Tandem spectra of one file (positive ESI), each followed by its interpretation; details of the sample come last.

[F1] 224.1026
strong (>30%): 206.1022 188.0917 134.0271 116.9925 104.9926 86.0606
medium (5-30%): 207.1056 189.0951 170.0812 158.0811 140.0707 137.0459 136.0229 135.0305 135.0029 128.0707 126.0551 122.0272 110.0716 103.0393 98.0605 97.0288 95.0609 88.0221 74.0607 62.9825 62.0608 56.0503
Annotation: Tentative composition C10H14N3O3+. Another ion of the same compound would help confirm this. Some main peaks are unassigned, so the spectrum may be mixed. Elutes at 14 s.

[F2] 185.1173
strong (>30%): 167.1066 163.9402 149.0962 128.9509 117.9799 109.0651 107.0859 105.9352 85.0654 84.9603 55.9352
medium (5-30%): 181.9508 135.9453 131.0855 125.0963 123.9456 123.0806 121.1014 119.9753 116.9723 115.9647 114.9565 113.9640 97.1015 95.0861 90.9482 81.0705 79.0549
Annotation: Ion C10H17O3+, likely [M+H]+ of C10H16O3; structure open. Some main peaks are unassigned, so the spectrum may be mixed. Elutes at 88 s.

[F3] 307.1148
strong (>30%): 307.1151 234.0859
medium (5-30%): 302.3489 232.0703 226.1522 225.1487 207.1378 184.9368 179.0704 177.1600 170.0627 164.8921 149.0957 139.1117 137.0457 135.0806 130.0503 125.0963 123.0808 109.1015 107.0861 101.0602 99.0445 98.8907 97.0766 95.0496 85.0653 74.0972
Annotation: Tentative composition C14H20NaO6+. Another ion of the same compound would help confirm this. Estimated probability 0.83. Elutes at 157 s.
Assigned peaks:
307.1151: C14H20NaO6+ precursor
234.0859: C11H15NaO4+•
232.0703: C11H13NaO4+•
179.0704: C10H11O3+ (loss of C4H9NaO3)
149.0957: C10H13O+ (loss of C4H7NaO5)
139.1117: C9H15O+ (loss of C5H5NaO5)
137.0457: C4H9O5+ (loss of C10H11NaO)
135.0806: C9H11O+ (loss of C5H9NaO5)
125.0963: C8H13O+ (loss of C6H7NaO5)
123.0808: C8H11O+ (loss of C6H9NaO5)
109.1015: C8H13+ (loss of C6H7NaO6)
107.0861: C8H11+
101.0602: C5H9O2+
99.0445: C5H7O2+
95.0496: C6H7O+
85.0653: C5H9O+

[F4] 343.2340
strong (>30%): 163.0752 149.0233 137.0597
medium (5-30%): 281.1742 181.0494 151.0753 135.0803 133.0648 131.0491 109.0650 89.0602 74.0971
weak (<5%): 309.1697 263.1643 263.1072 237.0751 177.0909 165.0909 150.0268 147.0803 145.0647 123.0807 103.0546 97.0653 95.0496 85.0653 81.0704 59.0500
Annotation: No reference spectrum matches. Formula: undetermined. Fragments with one fitting formula: 135.0803 C9H11O+, 131.0491 C9H7O+, 109.0650 C7H9O+, 89.0602 C4H9O2+. Possible markers: 89.0602 (polyethylene glycol unit). Elutes at 172 s.

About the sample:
Sample origin: Homo sapiens
MS platform: Q Exactive
Study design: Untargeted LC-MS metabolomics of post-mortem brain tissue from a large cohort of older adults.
Material: brain tissue
Study: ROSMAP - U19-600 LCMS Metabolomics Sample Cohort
Tags: brain
